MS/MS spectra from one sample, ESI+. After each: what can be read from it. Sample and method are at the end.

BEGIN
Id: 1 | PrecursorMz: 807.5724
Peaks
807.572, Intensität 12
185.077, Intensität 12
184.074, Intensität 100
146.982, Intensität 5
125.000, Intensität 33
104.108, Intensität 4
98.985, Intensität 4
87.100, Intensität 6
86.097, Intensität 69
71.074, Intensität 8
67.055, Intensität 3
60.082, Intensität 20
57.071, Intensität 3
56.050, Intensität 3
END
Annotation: Likely the lipid PC 38:6 (C46H80NO8P, [M+H]+). What was isolated is the M+1 isotope of that ion. Observed at 13.8 min.

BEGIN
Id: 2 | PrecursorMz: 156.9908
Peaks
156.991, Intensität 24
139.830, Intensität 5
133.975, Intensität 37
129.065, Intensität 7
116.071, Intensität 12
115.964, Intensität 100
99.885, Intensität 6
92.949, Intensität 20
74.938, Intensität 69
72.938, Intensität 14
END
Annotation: Likely inorganic or metal-containing ion. Observed at 13.8 min.

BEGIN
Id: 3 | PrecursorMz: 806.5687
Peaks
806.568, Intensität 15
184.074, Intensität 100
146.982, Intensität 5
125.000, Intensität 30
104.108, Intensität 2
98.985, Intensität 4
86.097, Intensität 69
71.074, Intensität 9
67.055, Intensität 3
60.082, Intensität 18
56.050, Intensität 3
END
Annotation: Likely the lipid PC 38:6 (C46H80NO8P, [M+H]+). Observed at 13.9 min.
Peaks:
- 806.568 = C46H81NO8P+ (precursor)
- 184.074 = C5H15NO4P+
- 125.000 = C2H6O4P+
- 98.985 = H4O4P+
- 86.097 = C5H12N+
- 60.082 = C3H10N+

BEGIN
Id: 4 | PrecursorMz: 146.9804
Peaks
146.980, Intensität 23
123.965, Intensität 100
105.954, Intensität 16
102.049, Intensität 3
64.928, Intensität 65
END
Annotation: Likely inorganic or metal-containing ion. Observed at 13.9 min.

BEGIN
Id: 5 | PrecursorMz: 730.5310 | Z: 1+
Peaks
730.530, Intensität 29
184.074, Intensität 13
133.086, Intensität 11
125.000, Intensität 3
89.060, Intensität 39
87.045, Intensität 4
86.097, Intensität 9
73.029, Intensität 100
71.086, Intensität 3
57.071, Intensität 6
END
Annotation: Tentative composition C36H76NO13+. This spectrum alone may not be enough to confirm it. Observed at 13.9 min.
Peaks:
- 730.530 = C36H76NO13+ (precursor)
- 184.074 = C9H12O4+•
- 133.086 = C6H13O3+
- 89.060 = C4H9O2+
- 73.029 = C3H5O2+
- 57.071 = C4H9+

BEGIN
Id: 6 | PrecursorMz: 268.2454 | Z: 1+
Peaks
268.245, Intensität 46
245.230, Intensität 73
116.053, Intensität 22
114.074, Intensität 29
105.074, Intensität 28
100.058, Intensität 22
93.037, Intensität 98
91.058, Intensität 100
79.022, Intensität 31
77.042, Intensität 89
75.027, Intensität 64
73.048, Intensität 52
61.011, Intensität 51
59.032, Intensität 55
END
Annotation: Unassigned. Observed at 14.0 min.

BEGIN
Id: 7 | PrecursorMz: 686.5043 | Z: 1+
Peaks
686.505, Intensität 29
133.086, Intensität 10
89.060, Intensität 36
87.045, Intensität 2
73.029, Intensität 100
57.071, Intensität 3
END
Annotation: C34H72NO12+; most likely C34H68O12 as [M+NH4]+. No structure assigned. Class: Carboxylic acids and derivatives. A better scan would help confirm this. Observed at 14.0 min.
Candidates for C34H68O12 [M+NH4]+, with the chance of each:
- CCCCCCCCCCCCCOCCOCCOCCOCCOCCOCCOCCOCCOCCOCCC(=O)O 0.15
- CCCCCCCCCCCCCOCCOCCOCCOCCOCCOCCOCCOCCOCCOCCOC=O (in silico) 0.11
- not listed 0.74
Peaks:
- 686.505 = C34H72NO12+ (precursor)
- 133.086 = C6H13O3+
- 89.060 = C4H9O2+
- 73.029 = C3H5O2+

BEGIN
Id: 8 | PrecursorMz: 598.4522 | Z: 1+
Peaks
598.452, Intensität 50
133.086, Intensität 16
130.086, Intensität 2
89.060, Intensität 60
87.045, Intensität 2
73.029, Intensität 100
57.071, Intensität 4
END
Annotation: Ranked ion formulas (unconfirmed): C30H64NO10+ (97% of fragment height). Under C30H64NO10+: main product ions: 133.086 C6H13O3+, 89.060 C4H9O2+, 73.029 C3H5O2+. Observed at 14.1 min.

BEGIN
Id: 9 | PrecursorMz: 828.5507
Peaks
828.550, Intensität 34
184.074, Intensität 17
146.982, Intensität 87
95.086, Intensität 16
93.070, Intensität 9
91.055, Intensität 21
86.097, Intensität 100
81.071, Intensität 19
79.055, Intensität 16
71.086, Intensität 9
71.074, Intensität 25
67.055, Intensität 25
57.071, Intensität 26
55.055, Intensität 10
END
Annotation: Likely the lipid PC 38:6 (C46H80NO8P, [M+Na]+). Observed at 14.1 min.
Peaks:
- 828.550 = C46H80NNaO8P+ (precursor)
- 146.982 = C2H5NaO4P+
- 95.086 = C7H11+
- 93.070 = C7H9+
- 91.055 = C7H7+
- 86.097 = C5H12N+
- 81.071 = C6H9+
- 79.055 = C6H7+
- 71.086 = C5H11+
- 67.055 = C5H7+
- 57.071 = C4H9+
- 55.055 = C4H7+

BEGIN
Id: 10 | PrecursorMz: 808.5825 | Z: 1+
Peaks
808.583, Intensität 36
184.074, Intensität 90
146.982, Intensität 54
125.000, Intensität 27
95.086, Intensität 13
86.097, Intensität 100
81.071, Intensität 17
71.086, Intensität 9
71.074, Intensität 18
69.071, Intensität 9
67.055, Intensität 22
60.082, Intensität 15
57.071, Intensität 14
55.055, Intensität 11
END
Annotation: Tentative composition C44H84NNaO8P+. Class: Glycerophospholipids. Observed at 14.1 min.
Peaks:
- 808.583 = C44H84NNaO8P+ (precursor)
- 146.982 = C2H5NaO4P+
- 95.086 = C7H11+
- 86.097 = C5H12N+
- 81.071 = C6H9+
- 71.086 = C5H11+
- 69.071 = C5H9+
- 67.055 = C5H7+
- 60.082 = C3H10N+
- 57.071 = C4H9+
- 55.055 = C4H7+

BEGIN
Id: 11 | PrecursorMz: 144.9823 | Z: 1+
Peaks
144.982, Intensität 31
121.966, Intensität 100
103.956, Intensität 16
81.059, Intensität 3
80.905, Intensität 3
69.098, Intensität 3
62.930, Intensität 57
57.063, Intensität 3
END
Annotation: Likely inorganic or metal-containing ion. A better scan would help confirm this. Observed at 14.1 min.

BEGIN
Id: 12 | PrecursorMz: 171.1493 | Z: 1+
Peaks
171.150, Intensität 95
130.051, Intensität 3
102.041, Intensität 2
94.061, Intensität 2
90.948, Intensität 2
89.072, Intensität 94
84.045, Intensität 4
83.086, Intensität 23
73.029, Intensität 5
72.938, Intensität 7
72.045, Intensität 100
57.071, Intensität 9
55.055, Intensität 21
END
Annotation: Tentatively 3-Cyclohexyl-1,1-dimethylurea, CN(C)C(=O)NC1CCCCC1 (C9H18N2O, [M+H]+). Observed at 14.1 min.
Candidates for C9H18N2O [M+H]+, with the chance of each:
- 3-Cyclohexyl-1,1-dimethylurea, CN(C)C(=O)NC1CCCCC1 0.54
- not listed 0.46
Peaks:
- 171.150 = C9H19N2O+ (precursor)
- 89.072 = C3H9N2O+ loss of C6H10
- 84.045 = C4H6NO+ loss of C5H13N
- 83.086 = C6H11+ loss of C3H8N2O
- 72.045 = C3H6NO+ loss of C6H13N
- 57.071 = C4H9+ loss of C5H10N2O
- 55.055 = C4H7+ loss of C5H12N2O

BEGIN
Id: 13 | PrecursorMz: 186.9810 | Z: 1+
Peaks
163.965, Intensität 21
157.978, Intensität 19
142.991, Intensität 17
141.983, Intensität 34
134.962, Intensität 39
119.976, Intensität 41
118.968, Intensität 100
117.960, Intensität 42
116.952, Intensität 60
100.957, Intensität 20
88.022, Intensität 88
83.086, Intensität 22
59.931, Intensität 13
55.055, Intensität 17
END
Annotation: Likely inorganic or metal-containing ion. Observed at 14.1 min.

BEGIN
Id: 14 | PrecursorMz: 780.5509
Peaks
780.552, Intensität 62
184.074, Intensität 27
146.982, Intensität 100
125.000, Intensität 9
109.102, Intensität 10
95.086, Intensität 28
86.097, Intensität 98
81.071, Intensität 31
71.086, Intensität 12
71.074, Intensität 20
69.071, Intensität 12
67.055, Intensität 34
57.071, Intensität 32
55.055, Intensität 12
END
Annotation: C42H80NNaO8P+; most likely C42H80NO8P as [M+Na]+. No structure assigned. Class: Glycerophospholipids. Observed at 14.1 min.
Peaks:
- 780.552 = C42H80NNaO8P+ (precursor)
- 146.982 = C2H5NaO4P+
- 109.102 = C8H13+
- 95.086 = C7H11+
- 86.097 = C5H12N+
- 81.071 = C6H9+
- 71.086 = C5H11+
- 69.071 = C5H9+
- 67.055 = C5H7+
- 57.071 = C4H9+
- 55.055 = C4H7+

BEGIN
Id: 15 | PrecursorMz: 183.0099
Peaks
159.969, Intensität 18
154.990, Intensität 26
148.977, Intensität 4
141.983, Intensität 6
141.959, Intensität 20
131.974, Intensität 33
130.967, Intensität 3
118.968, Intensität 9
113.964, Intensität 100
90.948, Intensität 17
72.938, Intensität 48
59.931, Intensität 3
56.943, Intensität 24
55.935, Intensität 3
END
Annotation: Likely inorganic or metal-containing ion. Observed at 14.1 min.

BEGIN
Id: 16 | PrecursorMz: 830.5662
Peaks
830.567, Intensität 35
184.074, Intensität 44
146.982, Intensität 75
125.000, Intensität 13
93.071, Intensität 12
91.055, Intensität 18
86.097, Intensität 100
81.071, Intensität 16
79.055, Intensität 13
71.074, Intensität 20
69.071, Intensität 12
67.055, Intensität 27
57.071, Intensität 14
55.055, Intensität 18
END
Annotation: Likely the lipid PC 38:5 (C46H82NO8P, [M+Na]+). Observed at 14.2 min.
Peaks:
- 830.567 = C46H82NNaO8P+ (precursor)
- 146.982 = C2H5NaO4P+
- 93.071 = C7H9+
- 91.055 = C7H7+
- 86.097 = C5H12N+
- 81.071 = C6H9+
- 79.055 = C6H7+
- 69.071 = C5H9+
- 67.055 = C5H7+
- 57.071 = C4H9+
- 55.055 = C4H7+

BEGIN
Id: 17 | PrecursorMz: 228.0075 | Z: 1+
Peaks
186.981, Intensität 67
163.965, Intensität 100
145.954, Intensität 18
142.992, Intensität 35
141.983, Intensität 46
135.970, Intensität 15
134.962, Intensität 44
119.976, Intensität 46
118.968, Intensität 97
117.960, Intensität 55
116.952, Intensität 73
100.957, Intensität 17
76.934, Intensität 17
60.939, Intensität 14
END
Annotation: Likely inorganic or metal-containing ion. Observed at 14.2 min.

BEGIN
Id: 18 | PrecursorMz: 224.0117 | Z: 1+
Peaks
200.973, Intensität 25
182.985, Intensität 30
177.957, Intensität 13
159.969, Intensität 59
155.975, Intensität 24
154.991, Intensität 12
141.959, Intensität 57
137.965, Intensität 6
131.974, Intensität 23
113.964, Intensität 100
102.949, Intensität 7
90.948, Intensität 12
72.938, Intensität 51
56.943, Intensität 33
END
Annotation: Likely inorganic or metal-containing ion. Observed at 14.2 min.

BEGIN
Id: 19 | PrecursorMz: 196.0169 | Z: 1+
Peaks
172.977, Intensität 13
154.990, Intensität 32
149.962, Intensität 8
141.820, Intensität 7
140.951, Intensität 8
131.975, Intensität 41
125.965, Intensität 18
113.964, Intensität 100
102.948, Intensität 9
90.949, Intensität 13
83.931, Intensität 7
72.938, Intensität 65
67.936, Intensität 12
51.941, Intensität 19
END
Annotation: Likely inorganic or metal-containing ion. Observed at 14.2 min.

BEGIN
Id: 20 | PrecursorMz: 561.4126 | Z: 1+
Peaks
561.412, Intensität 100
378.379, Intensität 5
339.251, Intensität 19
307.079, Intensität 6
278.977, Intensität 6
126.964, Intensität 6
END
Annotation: Tentative composition C32H58NaO6+. Observed at 14.2 min.
Peaks:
- 561.412 = C32H58NaO6+ (precursor)
- 339.251 = C18H36NaO4+
- 126.964 = C2NaO5+

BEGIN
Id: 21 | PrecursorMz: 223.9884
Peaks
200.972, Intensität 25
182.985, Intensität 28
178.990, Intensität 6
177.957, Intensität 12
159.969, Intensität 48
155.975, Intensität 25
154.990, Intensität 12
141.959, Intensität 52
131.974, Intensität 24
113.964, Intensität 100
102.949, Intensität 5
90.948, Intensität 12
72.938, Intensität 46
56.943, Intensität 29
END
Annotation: Likely inorganic or metal-containing ion. Observed at 14.2 min.

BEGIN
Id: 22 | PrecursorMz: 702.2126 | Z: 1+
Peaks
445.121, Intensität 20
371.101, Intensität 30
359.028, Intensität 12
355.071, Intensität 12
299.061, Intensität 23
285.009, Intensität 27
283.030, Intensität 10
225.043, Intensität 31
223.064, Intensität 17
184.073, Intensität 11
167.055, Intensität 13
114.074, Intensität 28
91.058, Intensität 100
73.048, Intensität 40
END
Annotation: Likely siloxane background ion. Observed at 14.2 min.

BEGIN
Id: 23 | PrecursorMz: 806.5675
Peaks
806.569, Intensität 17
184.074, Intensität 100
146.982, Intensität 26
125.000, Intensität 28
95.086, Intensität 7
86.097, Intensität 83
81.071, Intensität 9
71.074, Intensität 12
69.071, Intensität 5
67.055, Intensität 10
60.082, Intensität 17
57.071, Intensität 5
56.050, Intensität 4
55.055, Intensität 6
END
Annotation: Likely the lipid PC 38:6 (C46H80NO8P, [M+H]+). Observed at 14.3 min.
Peaks:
- 806.569 = C46H81NO8P+ (precursor)
- 184.074 = C5H15NO4P+
- 125.000 = C2H6O4P+
- 95.086 = C7H11+
- 86.097 = C5H12N+
- 81.071 = C6H9+
- 69.071 = C5H9+
- 67.055 = C5H7+
- 60.082 = C3H10N+
- 57.071 = C4H9+
- 56.050 = C3H6N+
- 55.055 = C4H7+

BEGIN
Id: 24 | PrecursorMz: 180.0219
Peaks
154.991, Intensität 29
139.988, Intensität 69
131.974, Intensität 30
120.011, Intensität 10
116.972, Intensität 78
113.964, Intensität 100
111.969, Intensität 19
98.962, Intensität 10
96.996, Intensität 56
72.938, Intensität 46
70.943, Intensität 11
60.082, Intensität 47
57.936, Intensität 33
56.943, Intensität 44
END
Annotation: Likely inorganic or metal-containing ion. Observed at 14.3 min.

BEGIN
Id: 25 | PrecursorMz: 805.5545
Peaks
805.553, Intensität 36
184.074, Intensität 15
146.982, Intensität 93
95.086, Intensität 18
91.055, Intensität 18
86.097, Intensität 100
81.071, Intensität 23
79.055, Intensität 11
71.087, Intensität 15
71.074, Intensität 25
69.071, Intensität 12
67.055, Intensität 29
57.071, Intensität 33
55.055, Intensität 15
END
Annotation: Likely the lipid PC 36:4 (C44H80NO8P, [M+Na]+). What was isolated is the M+1 isotope of that ion. Observed at 14.3 min.

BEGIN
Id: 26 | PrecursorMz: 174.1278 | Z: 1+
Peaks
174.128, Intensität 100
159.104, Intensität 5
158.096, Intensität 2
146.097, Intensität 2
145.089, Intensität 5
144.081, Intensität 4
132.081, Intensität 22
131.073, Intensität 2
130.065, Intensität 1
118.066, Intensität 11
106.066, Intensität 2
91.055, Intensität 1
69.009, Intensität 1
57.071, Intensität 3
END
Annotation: [M+H]+ of C12H15N, probably 2,2,4-Trimethyl-1,2-dihydroquinoline, CC1=CC(C)(C)Nc2ccccc21. Class: Quinolines and derivatives. Observed at 14.3 min.
Candidates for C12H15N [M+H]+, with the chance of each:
- 2,2,4-Trimethyl-1,2-dihydroquinoline, CC1=CC(C)(C)Nc2ccccc21 0.87
- not listed 0.13
Peaks:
- 174.128 = C12H16N+ (precursor)
- 159.104 = C11H13N+•
- 158.096 = C11H12N+ loss of CH4
- 146.097 = C10H12N+ loss of C2H4
- 145.089 = C10H11N+•
- 144.081 = C10H10N+ loss of C2H6
- 132.081 = C9H10N+ loss of C3H6
- 131.073 = C9H9N+•
- 130.065 = C9H8N+ loss of C3H8
- 118.066 = C8H8N+ loss of C4H8
- 106.066 = C7H8N+ loss of C5H8
- 91.055 = C7H7+ loss of C5H9N
- 57.071 = C4H9+ loss of C8H7N

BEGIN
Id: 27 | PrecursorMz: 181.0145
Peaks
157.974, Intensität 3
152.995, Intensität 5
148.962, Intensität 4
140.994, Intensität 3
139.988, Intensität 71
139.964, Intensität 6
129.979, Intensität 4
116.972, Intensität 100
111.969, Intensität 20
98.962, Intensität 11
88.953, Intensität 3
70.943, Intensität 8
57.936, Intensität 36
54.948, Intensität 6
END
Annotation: Likely inorganic or metal-containing ion. Observed at 14.4 min.

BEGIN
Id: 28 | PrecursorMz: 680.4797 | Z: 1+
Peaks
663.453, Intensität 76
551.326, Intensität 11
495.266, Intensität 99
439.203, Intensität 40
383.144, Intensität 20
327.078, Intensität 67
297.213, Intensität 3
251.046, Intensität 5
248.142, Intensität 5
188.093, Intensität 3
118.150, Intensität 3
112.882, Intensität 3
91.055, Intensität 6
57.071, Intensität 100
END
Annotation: [M+NH4]+ of C42H63O4P, probably Tris(2,4-di-tert-butylphenyl)phosphate, CC(C)(C)c1ccc(OP(=O)(Oc2ccc(C(C)(C)C)cc2C(C)(C)C)Oc2ccc(C(C)(C)C)cc2C(C)(C)C)c(C(C)(C)C)c1. Observed at 14.4 min.

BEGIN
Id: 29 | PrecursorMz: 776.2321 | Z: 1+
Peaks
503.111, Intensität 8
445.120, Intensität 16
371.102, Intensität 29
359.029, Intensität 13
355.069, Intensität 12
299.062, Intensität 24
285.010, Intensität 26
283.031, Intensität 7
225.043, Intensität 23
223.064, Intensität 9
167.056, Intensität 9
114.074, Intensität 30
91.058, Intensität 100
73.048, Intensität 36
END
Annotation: Likely siloxane background ion. Observed at 14.4 min.

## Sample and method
Organism or sample type: Mus musculus
Acquired on: Q Exactive
Preparation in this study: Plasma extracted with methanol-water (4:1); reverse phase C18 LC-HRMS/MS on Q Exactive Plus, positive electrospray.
Strain: C57Bl/6j
Material: blood plasma
Health: healthy
Extract: methanol-water (4:1)
Method: C18 positive, Q Exactive Plus
Treatment: control diet
Title: R 01.05 Mice sera fed with prebiotic or antibiotics
Tags: C57Bl/6, Mice, plasma
Repository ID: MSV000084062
